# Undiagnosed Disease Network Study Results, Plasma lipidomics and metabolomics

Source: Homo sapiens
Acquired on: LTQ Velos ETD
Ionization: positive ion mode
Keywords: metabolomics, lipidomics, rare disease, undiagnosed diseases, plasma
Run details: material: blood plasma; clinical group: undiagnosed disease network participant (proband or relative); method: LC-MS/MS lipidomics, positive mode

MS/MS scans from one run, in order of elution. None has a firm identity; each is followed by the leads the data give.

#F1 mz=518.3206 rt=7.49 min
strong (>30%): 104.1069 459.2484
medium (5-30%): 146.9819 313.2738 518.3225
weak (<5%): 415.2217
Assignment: Probably LPC 16:0, C24H50NO7P, as [M+Na]+. Estimated probability 0.73.
Fragment ions: 104.1069 C5H14NO+; 146.9819 C2H5NaO4P+; 313.2738 C19H37O3+; 459.2484 C21H41NaO7P+ (C3H9N lost); 518.3225 C24H50NNaO7P+ precursor

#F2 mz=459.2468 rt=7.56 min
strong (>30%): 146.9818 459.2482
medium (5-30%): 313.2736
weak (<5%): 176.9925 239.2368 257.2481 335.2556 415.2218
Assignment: [M+Na]+ of C21H41O7P; a weak lead is C=COP(=O)(O)OCC(O)COC(=O)CCCCCCCCCCCCCCC or something close to it. Estimated probability 0.51.
Ranked candidates for C21H41O7P [M+Na]+: C=COP(=O)(O)OCC(O)COC(=O)CCCCCCCCCCCCCCC (0.25); CCCCCCCCCCCCCCCC(=O)OCC(O)COP1(=O)OCCO1 (in silico) (0.10); something else (0.65)
Fragment ions: 146.9818 C2H5NaO4P+; 313.2736 C19H37O3+ (C2H4NaO4P lost); 415.2218 C19H37NaO6P+ (C2H4O lost); 459.2482 C21H41NaO7P+ precursor

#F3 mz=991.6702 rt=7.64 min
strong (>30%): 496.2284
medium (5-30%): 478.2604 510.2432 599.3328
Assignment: Composition C48H101N2O14P2+; not identified further. A better scan would help confirm this.

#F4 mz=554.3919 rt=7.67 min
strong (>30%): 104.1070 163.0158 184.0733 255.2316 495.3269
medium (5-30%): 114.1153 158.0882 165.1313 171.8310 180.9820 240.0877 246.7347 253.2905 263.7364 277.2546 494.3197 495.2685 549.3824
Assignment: Tentative composition C26H57N3O7P+. A better scan would help confirm this. Estimated probability 0.71.
Fragment ions: 104.1070 C5H14NO+; 163.0158 C5H8O4P+; 184.0733 C5H15NO4P+; 255.2316 C16H31O2+

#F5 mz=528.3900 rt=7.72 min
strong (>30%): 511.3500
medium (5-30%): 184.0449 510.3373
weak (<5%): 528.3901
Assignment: Tentative composition C29H54NO7+. A better scan would help confirm this.

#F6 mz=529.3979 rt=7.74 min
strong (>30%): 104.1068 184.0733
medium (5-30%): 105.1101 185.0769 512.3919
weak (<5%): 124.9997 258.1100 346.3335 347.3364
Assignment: Low-mass fragments fit 104.1068 C5H14NO+. Commonly read as 104.1068 (choline), though other structures fit. Formula candidates: C25H58N2O7P+ (75% of fragment height).

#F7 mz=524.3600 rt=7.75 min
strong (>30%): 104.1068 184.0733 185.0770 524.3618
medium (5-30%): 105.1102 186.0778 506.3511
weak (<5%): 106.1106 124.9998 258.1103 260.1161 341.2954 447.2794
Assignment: Tentative composition C26H53NO7P+. The selected precursor is its M+2 isotope peak. Estimated probability 0.75.

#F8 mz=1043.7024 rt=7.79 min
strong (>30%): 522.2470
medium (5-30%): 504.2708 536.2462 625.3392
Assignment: Composition C52H105N2O14P2+; not identified further. A better scan would help confirm this. Much of the strong signal is not assigned to this ion.

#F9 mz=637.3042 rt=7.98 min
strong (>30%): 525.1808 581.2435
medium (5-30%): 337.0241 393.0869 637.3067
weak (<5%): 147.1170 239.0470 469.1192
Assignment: Tentative composition C33H51O8P2+. This ion alone may not settle the call. Estimated probability 0.70.
Fragment ions: 337.0241 C11H15O8P2+; 393.0869 C15H23O8P2+; 525.1808 C25H35O8P2+ (C8H16 lost); 581.2435 C29H43O8P2+ (C4H8 lost); 637.3067 C33H51O8P2+ precursor

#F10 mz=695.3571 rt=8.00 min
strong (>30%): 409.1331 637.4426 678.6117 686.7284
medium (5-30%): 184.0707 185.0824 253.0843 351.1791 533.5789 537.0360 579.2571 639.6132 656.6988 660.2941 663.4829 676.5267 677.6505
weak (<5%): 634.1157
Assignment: Tentative composition C35H57N2O8P2+. This ion alone may not settle the call. Much of the strong signal is not assigned to this ion.

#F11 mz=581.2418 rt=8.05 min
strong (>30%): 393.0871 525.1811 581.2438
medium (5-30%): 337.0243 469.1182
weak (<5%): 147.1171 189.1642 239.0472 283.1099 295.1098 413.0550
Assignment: Precursor loses C4H8 to 525.1811. Low-mass fragments fit 147.1171 C11H15+. Formula candidates: C29H43O8P2+ (100% of fragment height).

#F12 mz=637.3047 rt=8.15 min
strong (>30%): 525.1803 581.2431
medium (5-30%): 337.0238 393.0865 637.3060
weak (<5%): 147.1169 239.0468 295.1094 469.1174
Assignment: Tentative composition C33H51O8P2+. This ion alone may not settle the call. Estimated probability 0.70.
Fragment ions: 337.0238 C11H15O8P2+; 393.0865 C15H23O8P2+; 525.1803 C25H35O8P2+ (C8H16 lost); 581.2431 C29H43O8P2+ (C4H8 lost); 637.3060 C33H51O8P2+ precursor

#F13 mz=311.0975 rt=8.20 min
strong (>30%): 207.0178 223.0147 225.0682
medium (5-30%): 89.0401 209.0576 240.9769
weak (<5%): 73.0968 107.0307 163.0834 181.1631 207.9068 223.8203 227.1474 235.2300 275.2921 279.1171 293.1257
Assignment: Likely siloxane background ion. A better scan would help confirm this. Estimated probability 0.93.

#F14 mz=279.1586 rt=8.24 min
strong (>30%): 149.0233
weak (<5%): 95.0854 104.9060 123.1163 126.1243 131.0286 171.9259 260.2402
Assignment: [M+H]+ of C16H22O4; a weak lead is Dibutyl phthalate, CCCCOC(=O)c1ccccc1C(=O)OCCCC or something close to it. Estimated probability 0.52.
Ranked candidates for C16H22O4 [M+H]+: Dibutyl phthalate, CCCCOC(=O)c1ccccc1C(=O)OCCCC (0.52); Diisobutyl phthalate, CC(C)COC(=O)c1ccccc1C(=O)OCC(C)C (0.07); MEHP, CCCCC(CC)COC(=O)c1ccccc1C(=O)O (0.05); something else (0.36)
Fragment ions: 149.0233 C8H5O3+ (C8H18O lost)

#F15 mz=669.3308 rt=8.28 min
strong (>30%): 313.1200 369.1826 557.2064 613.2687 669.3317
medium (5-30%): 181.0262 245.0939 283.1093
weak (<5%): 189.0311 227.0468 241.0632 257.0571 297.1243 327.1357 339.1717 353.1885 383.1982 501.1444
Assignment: Precursor loses C4H8 to 613.2687. Formula candidates: C34H55O9P2+ (100% of fragment height).
